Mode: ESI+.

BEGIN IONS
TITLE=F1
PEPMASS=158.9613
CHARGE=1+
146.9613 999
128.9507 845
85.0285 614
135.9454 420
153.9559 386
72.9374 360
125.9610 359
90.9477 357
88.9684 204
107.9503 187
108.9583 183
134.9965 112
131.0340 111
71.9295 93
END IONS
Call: Reads as inorganic or metal-containing ion. RT = 1.9 min

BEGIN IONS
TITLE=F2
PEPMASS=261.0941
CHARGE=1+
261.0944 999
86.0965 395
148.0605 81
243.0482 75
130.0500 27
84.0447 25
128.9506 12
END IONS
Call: Low-mass fragments fit 130.0500 C5H8NO3+, 86.0965 C5H12N+, 84.0447 C4H6NO+. No formula scored well. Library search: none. RT = 1.9 min

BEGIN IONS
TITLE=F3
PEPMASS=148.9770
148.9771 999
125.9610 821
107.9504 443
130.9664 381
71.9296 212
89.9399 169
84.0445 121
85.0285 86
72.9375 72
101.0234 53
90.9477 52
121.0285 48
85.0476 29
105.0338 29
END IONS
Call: Likely iron adduct ion: FeC2H7NO3+. RT = 1.9 min

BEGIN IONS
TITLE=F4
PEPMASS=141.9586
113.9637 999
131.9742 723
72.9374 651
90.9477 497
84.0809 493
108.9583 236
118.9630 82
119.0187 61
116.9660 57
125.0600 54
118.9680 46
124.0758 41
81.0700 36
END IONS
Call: Reads as inorganic or metal-containing ion. RT = 2.0 min

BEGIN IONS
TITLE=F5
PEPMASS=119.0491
91.0542 999 C7H7+ (CO lost)
119.0492 390 precursor
102.0913 102
97.0076 64
116.9859 35
END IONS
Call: The ion is C8H7O+. A better scan would help confirm this. RT = 2.0 min.
Ranked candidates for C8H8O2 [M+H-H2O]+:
0.46 Phenylacetic acid, O=C(O)Cc1ccccc1
0.54 other

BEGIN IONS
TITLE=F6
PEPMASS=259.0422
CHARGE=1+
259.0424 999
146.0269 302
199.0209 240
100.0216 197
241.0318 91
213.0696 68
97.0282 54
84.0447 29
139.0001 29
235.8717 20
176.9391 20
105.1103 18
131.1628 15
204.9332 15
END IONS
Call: C8H12NaO8+; most likely C8H12O8 as [M+Na]+. No structure assigned. RT = 2.0 min

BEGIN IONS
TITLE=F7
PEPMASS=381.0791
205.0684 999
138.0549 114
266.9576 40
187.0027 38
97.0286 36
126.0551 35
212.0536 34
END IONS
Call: Candidate ion formulas, none certain: C13H21N2O7S2+ (88% of fragment height). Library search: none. RT = 2.0 min

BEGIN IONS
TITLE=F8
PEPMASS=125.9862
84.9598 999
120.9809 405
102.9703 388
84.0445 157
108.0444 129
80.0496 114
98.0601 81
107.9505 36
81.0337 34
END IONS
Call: Likely calcium adduct ion: CaC3H4NO2+. RT = 2.0 min

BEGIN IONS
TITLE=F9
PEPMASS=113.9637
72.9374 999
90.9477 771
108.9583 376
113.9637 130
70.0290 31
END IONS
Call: Likely iron adduct ion: FeC2H4NO+. RT = 2.1 min

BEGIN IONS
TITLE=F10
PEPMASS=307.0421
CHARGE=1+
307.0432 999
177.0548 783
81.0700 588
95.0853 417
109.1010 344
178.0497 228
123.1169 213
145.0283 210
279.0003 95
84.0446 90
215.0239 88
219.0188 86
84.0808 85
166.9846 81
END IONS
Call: Low-mass fragments fit 95.0853 C7H11+, 84.0808 C5H10N+, 84.0446 C4H6NO+, 81.0700 C6H9+. No formula scored well. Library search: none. RT = 2.1 min

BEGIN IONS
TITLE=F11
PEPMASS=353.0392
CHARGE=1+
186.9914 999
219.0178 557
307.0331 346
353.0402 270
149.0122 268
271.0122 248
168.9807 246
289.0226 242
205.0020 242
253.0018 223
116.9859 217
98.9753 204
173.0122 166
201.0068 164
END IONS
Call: Reads as metal adduct ion. RT = 2.1 min

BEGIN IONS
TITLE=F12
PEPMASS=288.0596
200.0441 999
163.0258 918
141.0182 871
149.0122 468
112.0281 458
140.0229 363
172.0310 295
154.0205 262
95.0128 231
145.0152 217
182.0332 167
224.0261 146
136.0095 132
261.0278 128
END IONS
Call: Losses from the precursor: C6H8O6 to 112.0281. Low-mass fragments fit 95.0128 C5H3O2+. No formula scored well. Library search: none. RT = 2.1 min

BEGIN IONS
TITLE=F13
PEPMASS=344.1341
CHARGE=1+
326.1232 999 C15H20NO7+ (H2O lost)
308.1122 617 C15H18NO6+ (2 H2O lost)
148.0757 429 C9H10NO+
280.1174 426 C14H18NO5+ (CH2O2 + H2O lost)
136.0758 412 C8H10NO+
165.0547 345 C9H9O3+
123.0439 278 C7H7O2+
182.0813 260 C9H12NO3+
119.0492 173 C8H7O+
147.0439 163 C9H7O2+
107.0491 160 C7H7O+
97.0283 142 C5H5O2+
194.0816 122 C10H12NO3+
238.9747 104
END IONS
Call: [M+H]+ of C15H21NO8; probably N-Fructosyl tyrosine, O=C(O)C(Cc1ccc(O)cc1)NCC1(O)OC(CO)C(O)C1O or a near isomer. Class: Carboxylic acids and derivatives. RT = 2.1 min.
Ranked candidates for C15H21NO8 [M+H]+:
0.18 N-(1-deoxy-fructopyranos-1-yl)-tyrosine betaine, O=C(O)C(Cc1ccc(O)cc1)NCC1(O)OCC(O)C(O)C1O
0.17 N-Fructosyl tyrosine, O=C(O)C(Cc1ccc(O)cc1)NCC1(O)OC(CO)C(O)C1O
0.03 O=C(O)C(Cc1ccc(O)cc1)NCC(=O)C(O)C(O)C(O)CO
0.62 other

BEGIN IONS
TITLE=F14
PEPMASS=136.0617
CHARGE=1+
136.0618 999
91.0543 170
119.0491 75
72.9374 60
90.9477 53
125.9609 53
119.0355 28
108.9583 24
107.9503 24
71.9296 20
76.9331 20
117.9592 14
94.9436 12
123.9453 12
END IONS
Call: Best ion formula, uncertain: C5H6N5+. RT = 2.1 min

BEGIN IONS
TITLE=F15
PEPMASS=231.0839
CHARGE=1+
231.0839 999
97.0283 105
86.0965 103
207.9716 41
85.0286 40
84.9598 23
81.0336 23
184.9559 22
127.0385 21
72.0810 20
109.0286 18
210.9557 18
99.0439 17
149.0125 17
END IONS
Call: Low-mass fragments fit 81.0336 C5H5O+, 72.0810 C4H10N+. No formula scored well. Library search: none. RT = 2.2 min

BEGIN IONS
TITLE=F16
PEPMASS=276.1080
230.1387 999
258.1333 865
138.0549 827 C7H8NO2+
86.0965 622 C5H12N+
88.0393 359 C3H6NO2+
132.1019 335 C6H14NO2+
212.1281 326
97.0284 249 C5H5O2+
143.0576 181
126.0549 180 C6H8NO2+
87.0315 177
144.0655 171 C6H10NO3+
112.0393 161 C5H6NO2+
127.0390 155 C6H7O3+
END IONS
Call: The ion is C11H18NO7+. RT = 2.3 min.
Ranked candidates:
0.18 CC(O)=NC1C2OCC(O2)C(O)C1OC(C)C(=O)O as [M+H]+
0.16 N-Acetylmuramic Acid, CC(=O)NC1C(O)OC(CO)C(O)C1OC(C)C(=O)O as [M+H-H2O]+
0.66 other

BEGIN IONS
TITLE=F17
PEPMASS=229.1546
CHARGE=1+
229.1547 999 precursor
142.0863 239 C7H12NO2+ (C4H9NO lost)
70.0654 154 C4H8N+
155.0534 50
84.0809 38 C5H10N+
114.0549 26 C5H8NO2+
124.0756 22 C7H10NO+
154.0499 18
211.0791 12
END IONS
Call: Best ion formula, uncertain: C11H21N2O3+. RT = 2.3 min.
Ranked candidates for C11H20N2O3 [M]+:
0.36 Tmap, CC(C(=O)N1CCCC1C(=O)[O-])[N+](C)(C)C
0.64 other

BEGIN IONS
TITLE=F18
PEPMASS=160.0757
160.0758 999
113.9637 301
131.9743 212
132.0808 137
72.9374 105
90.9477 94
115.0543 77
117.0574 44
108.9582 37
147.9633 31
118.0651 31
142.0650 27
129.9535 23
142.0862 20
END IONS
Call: The ion is C10H10NO+. RT = 2.3 min

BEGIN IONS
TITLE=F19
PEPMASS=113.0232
95.0127 999 C5H3O2+ (H2O lost)
113.0233 376 precursor
71.9296 167
72.9374 111
71.9405 98
90.9477 88
70.0290 43
108.9583 39
96.0080 33
END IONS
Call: Tentatively 2-Furoic acid, O=C(O)c1ccco1 or a related isomer (C5H4O3, [M+H]+). RT = 2.4 min.
Ranked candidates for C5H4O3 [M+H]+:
0.42 2-Furoic acid, O=C(O)c1ccco1
0.03 3-Furoic acid, O=C(O)c1ccoc1
0.55 other

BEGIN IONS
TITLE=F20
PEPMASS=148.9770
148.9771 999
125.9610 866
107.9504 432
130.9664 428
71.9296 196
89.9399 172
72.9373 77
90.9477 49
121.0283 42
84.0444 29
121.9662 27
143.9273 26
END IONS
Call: Likely iron adduct ion: FeC2H7NO3+. RT = 2.4 min

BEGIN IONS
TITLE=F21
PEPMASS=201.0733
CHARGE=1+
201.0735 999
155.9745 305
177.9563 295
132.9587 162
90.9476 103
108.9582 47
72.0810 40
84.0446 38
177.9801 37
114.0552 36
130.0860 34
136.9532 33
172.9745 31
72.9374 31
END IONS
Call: Reads as inorganic or metal-containing ion. A better scan would help confirm this. RT = 2.4 min

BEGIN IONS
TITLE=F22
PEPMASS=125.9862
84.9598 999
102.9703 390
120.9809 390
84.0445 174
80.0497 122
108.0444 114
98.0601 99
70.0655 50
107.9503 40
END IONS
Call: Likely calcium adduct ion: CaC3H4NO2+. RT = 2.4 min

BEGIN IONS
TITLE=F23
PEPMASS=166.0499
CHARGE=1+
166.0500 999 precursor
120.0808 184
110.0601 125 C6H8NO+ (C2O2 lost)
95.0492 96 C6H7O+ (C2HNO2 lost)
122.0600 57 C7H8NO+ (CO2 lost)
151.0266 54 C7H5NO3+•
138.0549 51 C7H8NO2+ (CO lost)
142.9670 45
123.0441 42 C7H7O2+ (HNCO lost)
84.0444 19 C4H6NO+ (C4H2O2 lost)
126.0550 14
103.0542 14
108.0443 11 C6H6NO+ (C2H2O2 lost)
146.9963 11
END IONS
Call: C8H8NO3+; most likely C8H7NO3 as [M+H]+. No structure assigned. RT = 2.5 min.
Ranked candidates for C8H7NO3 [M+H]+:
0.45 Coixol, COc1ccc2nc(O)oc2c1
0.11 5-methoxy-3H-1,3-benzoxazol-2-one, COc1ccc2oc(=O)[nH]c2c1
0.44 other

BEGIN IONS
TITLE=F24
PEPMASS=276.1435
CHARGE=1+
149.9813 999
230.1387 904 C11H20NO4+ (CH2O2 lost)
138.0550 899 C7H8NO2+
258.1333 894 C12H20NO5+ (H2O lost)
276.1433 665 precursor
86.0965 537 C5H12N+
88.9524 473
131.9706 364
88.0394 356 C3H6NO2+
212.1281 315 C11H18NO3+ (CH2O2 + H2O lost)
132.1019 290 C6H14NO2+
106.9629 277
97.0284 253 C5H5O2+
126.0550 240 C6H8NO2+
END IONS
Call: Best ion formula, uncertain: C12H22NO6+. RT = 2.5 min.
Ranked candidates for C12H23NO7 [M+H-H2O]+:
0.14 CC(C)CC(NCC(=O)C(O)C(O)C(O)CO)C(=O)O
0.86 other

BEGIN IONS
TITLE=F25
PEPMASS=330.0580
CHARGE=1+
330.0580 999 precursor
151.0756 619 C9H11O2+
312.1435 391
91.0541 73 C7H7+
167.0702 67 C9H11O3+
119.0491 65 C8H7O+
170.9581 54
214.9610 53
166.0726 50
177.0557 48
168.9557 44
223.0412 37
73.0248 33
70.9448 31
END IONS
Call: Best ion formula, uncertain: C11H17KNO8+. Another ion of the same compound would help confirm this. RT = 2.5 min

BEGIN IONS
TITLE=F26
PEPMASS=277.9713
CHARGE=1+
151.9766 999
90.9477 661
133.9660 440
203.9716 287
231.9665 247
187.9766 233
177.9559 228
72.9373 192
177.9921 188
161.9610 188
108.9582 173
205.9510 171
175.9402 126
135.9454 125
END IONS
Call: Reads as inorganic or metal-containing ion. RT = 2.5 min

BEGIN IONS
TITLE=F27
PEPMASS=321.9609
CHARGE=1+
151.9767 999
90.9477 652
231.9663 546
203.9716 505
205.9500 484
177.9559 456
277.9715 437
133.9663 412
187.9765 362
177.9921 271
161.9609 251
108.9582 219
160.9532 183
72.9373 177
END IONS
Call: Reads as inorganic or metal-containing ion. RT = 2.5 min

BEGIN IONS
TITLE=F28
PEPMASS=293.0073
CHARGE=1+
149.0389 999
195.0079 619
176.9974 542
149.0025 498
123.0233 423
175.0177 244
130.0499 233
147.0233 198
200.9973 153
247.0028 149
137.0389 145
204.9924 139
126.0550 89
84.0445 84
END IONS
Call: Losses from the precursor: CH2O2 to 247.0028. Low-mass fragments fit 130.0499 C5H8NO3+, 126.0550 C6H8NO2+, 84.0445 C4H6NO+. No formula scored well. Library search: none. RT = 2.5 min

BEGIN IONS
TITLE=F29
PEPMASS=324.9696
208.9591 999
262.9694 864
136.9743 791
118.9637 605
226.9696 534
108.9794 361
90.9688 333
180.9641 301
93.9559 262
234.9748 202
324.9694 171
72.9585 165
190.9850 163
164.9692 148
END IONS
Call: Reads as inorganic or metal-containing ion. RT = 2.5 min

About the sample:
Species: Solanum lycopersicum
Instrument: Q Exactive
Sample metadata: extract: methanol-water (1:1); method: Scherzo column, positive ESI, Q Exactive; material: Stem
Dataset: Tomato Endophyte Positive Mode
Keywords: Tomato, Endophyte
